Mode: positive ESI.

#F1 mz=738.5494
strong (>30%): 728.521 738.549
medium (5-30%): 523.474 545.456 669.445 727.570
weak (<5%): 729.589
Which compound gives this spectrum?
The ion is C40H77NNaO9+. Another ion of the same compound would help confirm this. Some main peaks are unassigned, so the spectrum may be mixed. Observed at 6.1 min.

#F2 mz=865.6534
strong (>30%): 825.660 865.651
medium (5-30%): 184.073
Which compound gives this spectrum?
Best ion formula, uncertain: C50H91NO8P+. The selected precursor is its M+1 isotope peak. Observed at 7.7 min.

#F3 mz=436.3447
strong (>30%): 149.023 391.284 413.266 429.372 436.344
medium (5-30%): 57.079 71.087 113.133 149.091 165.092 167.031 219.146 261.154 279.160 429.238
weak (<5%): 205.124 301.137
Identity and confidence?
Likely formula C26H42O4 ([M+NH4]+, ion C26H46NO4+). Class: Benzene and substituted derivatives. This scan alone may not settle the call. (p = 0.87). Observed at 8.1 min.

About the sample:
Organism or sample type: Mus musculus
This injection: material: plasma; time: 10 months; treatment: maternal control diet plus BPA
Study: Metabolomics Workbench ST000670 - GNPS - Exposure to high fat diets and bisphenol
